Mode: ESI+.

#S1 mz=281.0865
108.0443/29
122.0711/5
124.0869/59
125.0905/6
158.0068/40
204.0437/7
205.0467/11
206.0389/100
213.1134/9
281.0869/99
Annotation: Low-mass fragments fit 124.0869 C6H10N3+, 122.0711 C6H8N3+, 108.0443 C6H6NO+. Retention time: 2.0 min.

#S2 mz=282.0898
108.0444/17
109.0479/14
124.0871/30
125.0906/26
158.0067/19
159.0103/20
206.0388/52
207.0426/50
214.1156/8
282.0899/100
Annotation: Low-mass fragments fit 124.0871 C6H10N3+, 108.0444 C6H6NO+. Retention time: 2.0 min.

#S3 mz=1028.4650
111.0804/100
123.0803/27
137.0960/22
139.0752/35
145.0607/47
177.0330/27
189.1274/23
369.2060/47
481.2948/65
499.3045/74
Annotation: C48H74N3O19S+; most likely C48H73N3O19S as [M+H]+. No structure assigned. Class: Steroids and steroid derivatives. Confidence 0.73. Retention time: 3.0 min.

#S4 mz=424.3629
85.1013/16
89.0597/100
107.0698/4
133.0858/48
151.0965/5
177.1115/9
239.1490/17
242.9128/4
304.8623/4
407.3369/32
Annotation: Losses from the precursor: NH3 to 407.3369. Likely Laureth-5, CCCCCCCCCCCCOCCOCCOCCOCCOCCO or a close isomer (C22H46O6, [M+NH4]+). Class: Organooxygen compounds. Confidence 0.81. Retention time: 5.5 min.
Candidates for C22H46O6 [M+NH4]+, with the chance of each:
Laureth-5, CCCCCCCCCCCCOCCOCCOCCOCCOCCO, p=81%
none of these, p=19%

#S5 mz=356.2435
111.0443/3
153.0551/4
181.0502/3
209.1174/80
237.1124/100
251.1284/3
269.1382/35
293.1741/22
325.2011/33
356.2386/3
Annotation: Losses from the precursor: CH5N to 325.2011. Tentative composition C19H34NO5+. This ion alone may not settle the call. Confidence 0.77. Retention time: 5.1 min.

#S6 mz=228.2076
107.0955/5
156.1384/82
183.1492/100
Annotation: Losses from the precursor: C2H7N to 183.1492. Tentative composition C12H26N3O+. A better scan would help confirm this. Confidence 0.83. Retention time: 2.8 min.

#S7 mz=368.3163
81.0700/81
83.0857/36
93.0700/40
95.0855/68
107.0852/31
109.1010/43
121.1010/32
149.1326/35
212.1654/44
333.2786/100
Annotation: Losses from the precursor: H2O + NH3 to 333.2786. A weak lead: FA 20:1 amide of glycine, C22H41NO3, [M+H]+. Confidence 0.53. Retention time: 5.5 min.

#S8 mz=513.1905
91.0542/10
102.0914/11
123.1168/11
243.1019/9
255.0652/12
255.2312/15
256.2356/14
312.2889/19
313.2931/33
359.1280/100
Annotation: C31H29O7+; most likely C31H28O7 as [M+H]+. No structure assigned. Class: Diarylheptanoids. A better scan would help confirm this. Confidence 0.90. Retention time: 5.3 min.

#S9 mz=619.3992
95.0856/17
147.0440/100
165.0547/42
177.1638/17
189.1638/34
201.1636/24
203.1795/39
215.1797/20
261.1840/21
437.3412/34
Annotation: [M+H]+ of C39H54O6; a weak lead is 3-O-cis-Coumaroylmaslinic acid, CC1(C)CCC2(C(=O)O)CCC3(C)C(=CCC4C5(C)CC(O)C(OC(=O)C=Cc6ccc(O)cc6)C(C)(C)C5CCC43C)C2C1 or something close to it. Class: Prenol lipids. Confidence 0.52. Retention time: 5.5 min.
Candidates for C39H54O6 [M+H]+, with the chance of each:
3-O-cis-Coumaroylmaslinic acid, CC1(C)CCC2(C(=O)O)CCC3(C)C(=CCC4C5(C)CC(O)C(OC(=O)C=Cc6ccc(O)cc6)C(C)(C)C5CCC43C)C2C1, p=17%
CC1CCC2(C(=O)O)CCC3(C)C(=CCC4C5(C)CC(O)C(OC(=O)C=Cc6ccc(O)cc6)C(C)(C)C5CCC43C)C2C1C, p=9%
none of these, p=74%

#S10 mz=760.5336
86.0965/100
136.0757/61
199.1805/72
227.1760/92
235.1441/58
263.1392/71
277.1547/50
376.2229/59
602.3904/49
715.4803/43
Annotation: Low-mass fragments fit 136.0757 C8H10NO+, 86.0965 C5H12N+. Retention time: 5.0 min.

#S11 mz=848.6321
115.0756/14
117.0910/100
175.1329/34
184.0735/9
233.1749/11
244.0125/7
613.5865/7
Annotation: [M+NH4]+ of C42H86O15, probably CC(O)COC(C)COC(C)COC(C)COC(C)COC(C)COC(C)COC(C)COC(C)COC(C)COC(C)COC(C)COC(C)COC(C)CO. Class: Organooxygen compounds. Confidence 0.76. Retention time: 5.2 min.
Candidates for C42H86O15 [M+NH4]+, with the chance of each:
CC(O)COC(C)COC(C)COC(C)COC(C)COC(C)COC(C)COC(C)COC(C)COC(C)COC(C)COC(C)COC(C)COC(C)CO, p=76%
none of these, p=24%

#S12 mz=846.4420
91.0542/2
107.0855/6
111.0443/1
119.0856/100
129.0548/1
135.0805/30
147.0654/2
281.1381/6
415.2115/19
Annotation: Low-mass fragments fit 135.0805 C9H11O+, 119.0856 C9H11+, 107.0855 C8H11+. Retention time: 4.8 min.

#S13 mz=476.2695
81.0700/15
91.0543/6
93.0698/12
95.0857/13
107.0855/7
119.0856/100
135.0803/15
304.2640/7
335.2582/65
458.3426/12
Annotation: Low-mass fragments fit 119.0856 C9H11+, 95.0857 C7H11+, 81.0700 C6H9+. Retention time: 4.8 min.

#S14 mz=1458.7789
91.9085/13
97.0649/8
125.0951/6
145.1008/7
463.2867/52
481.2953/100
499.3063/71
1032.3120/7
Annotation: Tentative composition C76H116NO26+. This ion alone may not settle the call. Confidence 0.87. Retention time: 3.7 min.

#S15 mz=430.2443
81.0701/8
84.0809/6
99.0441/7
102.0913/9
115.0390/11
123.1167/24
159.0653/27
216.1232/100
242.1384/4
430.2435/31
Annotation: [M+H]+ of C21H35NO8, probably COC(=O)CCC(=O)OCCN1C(C)(C)CC(OC(=O)CCC(=O)OC)CC1(C)C. Class: Carboxylic acids and derivatives. Confidence 0.78. Retention time: 2.6 min.
Candidates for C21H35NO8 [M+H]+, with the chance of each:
COC(=O)CCC(=O)OCCN1C(C)(C)CC(OC(=O)CCC(=O)OC)CC1(C)C, p=78%
none of these, p=22%

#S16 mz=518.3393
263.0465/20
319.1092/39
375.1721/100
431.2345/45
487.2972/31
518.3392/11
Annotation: Losses from the precursor: CH5N to 487.2972. Ranked ion formulas (unconfirmed): C30H49NO4P+, score 0.36. Retention time: 5.5 min.

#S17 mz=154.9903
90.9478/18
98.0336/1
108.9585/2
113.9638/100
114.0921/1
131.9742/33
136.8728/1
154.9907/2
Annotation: Likely inorganic or metal-containing ion. Confidence 0.80. Retention time: 5.1 min.

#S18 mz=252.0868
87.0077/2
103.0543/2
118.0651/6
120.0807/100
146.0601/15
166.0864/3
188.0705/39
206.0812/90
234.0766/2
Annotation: Losses from the precursor: CH2O2 to 206.0812, CH2O2 + H2O to 188.0705. [M+H]+ of C12H13NO5, probably n-carboxyacetyl-d-phenylalanine, O=C(O)CC(=O)NC(Cc1ccccc1)C(=O)O. Class: Carboxylic acids and derivatives. Confidence 0.75. Retention time: 2.2 min.
Candidates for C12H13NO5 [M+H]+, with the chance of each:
n-carboxyacetyl-d-phenylalanine, O=C(O)CC(=O)NC(Cc1ccccc1)C(=O)O, p=75%
none of these, p=25%

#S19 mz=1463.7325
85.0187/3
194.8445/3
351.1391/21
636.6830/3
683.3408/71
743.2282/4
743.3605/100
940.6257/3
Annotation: Tentative composition C76H112NaO26+. Some main peaks are unassigned, so the spectrum may be mixed. Retention time: 3.7 min.

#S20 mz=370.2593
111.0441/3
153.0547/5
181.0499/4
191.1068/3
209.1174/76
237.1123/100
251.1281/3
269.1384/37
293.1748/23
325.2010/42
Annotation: Losses from the precursor: C2H7N to 325.2010. Tentative composition C20H36NO5+. Confidence 0.58. Retention time: 5.1 min.

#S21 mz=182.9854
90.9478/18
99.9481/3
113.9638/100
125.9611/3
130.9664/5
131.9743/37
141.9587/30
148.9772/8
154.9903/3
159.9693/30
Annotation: Likely inorganic or metal-containing ion. Confidence 0.80. Retention time: 5.1 min.

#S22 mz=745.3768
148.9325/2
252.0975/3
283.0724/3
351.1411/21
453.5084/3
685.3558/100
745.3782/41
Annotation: Losses from the precursor: C2H4O2 to 685.3558. [M+Na]+ of C38H58O13; a weak lead is Arvenin II, CC(=O)OC(C)(C)CCC(=O)C(C)(O)C1C(O)CC2(C)C3CC=C4C(CC(OC5OC(CO)C(O)C(O)C5O)C(=O)C4(C)C)C3(C)C(=O)CC12C or something close to it. Class: Steroids and steroid derivatives. Confidence 0.52. Retention time: 3.8 min.
Candidates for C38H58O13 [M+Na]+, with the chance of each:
Arvenin II, CC(=O)OC(C)(C)CCC(=O)C(C)(O)C1C(O)CC2(C)C3CC=C4C(CC(OC5OC(CO)C(O)C(O)C5O)C(=O)C4(C)C)C3(C)C(=O)CC12C, p=52%
none of these, p=48%

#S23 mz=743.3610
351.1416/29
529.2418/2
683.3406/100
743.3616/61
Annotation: Losses from the precursor: C2H4O2 to 683.3406. Likely Cucurbitacin B 2-O-beta-D-glucoside, CC(=O)OC(C)(C)C=CC(=O)C(C)(O)C1C(O)CC2(C)C3CC=C4C(CC(OC5OC(CO)C(O)C(O)C5O)C(=O)C4(C)C)C3(C)C(=O)CC12C or a close isomer (C38H56O13, [M+Na]+). Class: Steroids and steroid derivatives. Confidence 0.87. Retention time: 3.7 min.
Candidates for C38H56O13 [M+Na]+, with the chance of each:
Cucurbitacin B 2-O-beta-D-glucoside, CC(=O)OC(C)(C)C=CC(=O)C(C)(O)C1C(O)CC2(C)C3CC=C4C(CC(OC5OC(CO)C(O)C(O)C5O)C(=O)C4(C)C)C3(C)C(=O)CC12C, p=49%
CC(=O)OC(C)(C)C=CC(=O)C(C)(O)C1C(OC2OC(CO)C(O)C(O)C2O)CC2(C)C3CC=C4C(CC(O)C(=O)C4(C)C)C3(C)C(=O)CC12C, p=5%
CC(=O)OC(C)(C)C=CC(=O)C(C)(O)C1C(O)CC2(C)C3CC=C4C(CC5OC6OC(CO)C(O)C(O)C6OC5(O)C4(C)C)C3(C)C(=O)CC12C, p=5%
none of these, p=41%

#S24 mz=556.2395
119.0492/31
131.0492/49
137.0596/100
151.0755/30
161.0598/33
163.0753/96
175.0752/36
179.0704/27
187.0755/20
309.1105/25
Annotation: [M+NH4]+ of C26H34O12; a weak lead is COc1cc(C(OC2OC(CO)C(O)C(O)C2O)C(CO)Oc2ccc(C=CCO)cc2OC)ccc1O or something close to it. Confidence 0.53. Retention time: 2.2 min.
Candidates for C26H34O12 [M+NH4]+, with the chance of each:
Citrusin A, COc1cc(C=CCO)ccc1OC(CO)C(O)c1ccc(OC2OC(CO)C(O)C(O)C2O)c(OC)c1, p=30%
COc1ccc(C(OC2OC(CO)C(O)C(O)C2O)C(CO)Oc2ccc(C=CCO)cc2OC)cc1O, p=13%
COc1cc(C(OC2OC(CO)C(O)C(O)C2O)C(CO)Oc2ccc(C=CCO)cc2OC)ccc1O, p=11%
COc1cc(C(O)C(CO)Oc2ccc(C=CCOC3OC(CO)C(O)C(O)C3O)cc2OC)ccc1O, p=7%
COc1cc(C(O)C(COC2OC(CO)C(O)C(O)C2O)Oc2ccc(C=CCO)cc2OC)ccc1O, p=7%
none of these, p=32%

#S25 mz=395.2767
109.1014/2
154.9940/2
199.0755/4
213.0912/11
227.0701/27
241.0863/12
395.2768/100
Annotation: Tentative composition C21H40NaO5+. This ion alone may not settle the call. Retention time: 5.3 min.

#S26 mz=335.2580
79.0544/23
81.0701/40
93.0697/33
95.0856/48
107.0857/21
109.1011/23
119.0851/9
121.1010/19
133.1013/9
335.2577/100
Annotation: A weak lead: MG 18:3, C21H36O4, [M+H-H2O]+. Confidence 0.67. Retention time: 5.0 min.

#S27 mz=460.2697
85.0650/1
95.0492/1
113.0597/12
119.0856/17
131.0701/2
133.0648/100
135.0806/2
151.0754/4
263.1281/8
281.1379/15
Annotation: Tentative composition C26H38NO6+. Confidence 0.84. Retention time: 5.0 min.

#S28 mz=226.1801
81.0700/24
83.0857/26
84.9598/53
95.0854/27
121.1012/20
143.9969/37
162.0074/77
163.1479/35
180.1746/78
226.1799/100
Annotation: Losses from the precursor: CH2O2 to 180.1746. Tentative composition C13H24NO2+. Confidence 0.80. Retention time: 3.7 min.

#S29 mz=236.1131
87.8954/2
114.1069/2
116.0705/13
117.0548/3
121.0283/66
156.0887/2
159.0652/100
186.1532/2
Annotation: [M+NH4]+ of C9H14O6, probably triacetin, CC(=O)OCC(COC(C)=O)OC(C)=O. Confidence 0.85. Retention time: 2.0 min.
Candidates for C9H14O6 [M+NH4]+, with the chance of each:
triacetin, CC(=O)OCC(COC(C)=O)OC(C)=O, p=85%
1,1-diacetyloxypropan-2-yl acetate, CC(=O)OC(C)C(OC(C)=O)OC(C)=O, p=3%
none of these, p=12%

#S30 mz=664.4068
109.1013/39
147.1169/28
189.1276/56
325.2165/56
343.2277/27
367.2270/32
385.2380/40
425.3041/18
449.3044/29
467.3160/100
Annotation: C36H58NO10+; most likely C36H54O10 as [M+NH4]+. No structure assigned. Class: Steroids and steroid derivatives. Confidence 0.90. Retention time: 4.2 min.
Candidates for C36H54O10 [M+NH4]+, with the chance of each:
CC(C)=CC1CC(C)(O)C2C(CC3(C)C4CC=C5C(CC(OC6OC(CO)C(O)C(O)C6O)C(=O)C5(C)C)C4(C)C(=O)CC23C)O1 (in silico), p=12%
none of these, p=88%

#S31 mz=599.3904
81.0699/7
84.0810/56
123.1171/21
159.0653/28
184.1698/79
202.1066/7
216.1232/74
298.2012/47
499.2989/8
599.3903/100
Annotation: Tentative composition C31H55N2O9+. Confidence 0.67. Retention time: 2.1 min.

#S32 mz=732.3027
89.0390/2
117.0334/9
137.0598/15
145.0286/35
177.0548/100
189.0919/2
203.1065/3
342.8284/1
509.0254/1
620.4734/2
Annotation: Tentatively COc1cc(C=CC(=O)OCC(Cc2ccc(O)c(OC)c2)C(COC(=O)C=Cc2ccc(O)c(OC)c2)Cc2ccc(O)c(OC)c2)ccc1O (C40H42O12, [M+NH4]+). Class: Dibenzylbutane lignans. Confidence 0.65. Retention time: 4.8 min.
Candidates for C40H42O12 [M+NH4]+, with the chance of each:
COc1cc(C=CC(=O)OCC(Cc2ccc(O)c(OC)c2)C(COC(=O)C=Cc2ccc(O)c(OC)c2)Cc2ccc(O)c(OC)c2)ccc1O, p=65%
COc1ccc(C=CC(=O)OCC(Cc2ccc(O)c(OC)c2)C(COC(=O)C=Cc2ccc(O)c(OC)c2)Cc2ccc(O)c(OC)c2)cc1O, p=7%
none of these, p=28%

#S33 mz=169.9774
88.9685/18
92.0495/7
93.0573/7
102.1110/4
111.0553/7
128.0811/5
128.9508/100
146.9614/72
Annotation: Likely inorganic or metal-containing ion. Confidence 0.80. Retention time: 5.3 min.

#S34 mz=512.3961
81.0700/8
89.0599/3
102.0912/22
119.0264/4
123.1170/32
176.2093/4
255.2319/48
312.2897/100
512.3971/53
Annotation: C29H54NO6+; most likely C29H53NO6 as [M+H]+. No structure assigned. Confidence 0.77. Retention time: 5.3 min.
Candidates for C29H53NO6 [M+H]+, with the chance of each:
CCCCCCCCCCCCCC(=O)OCCN1C(C)(C)CC(OC(=O)CCC(=O)O)CC1(C)C (in silico), p=17%
none of these, p=83%

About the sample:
Species: Cucumis melo
Acquired on: Q Exactive
Run details: treatment: uninoculated control; material: root
Study: bacterized plants
Repository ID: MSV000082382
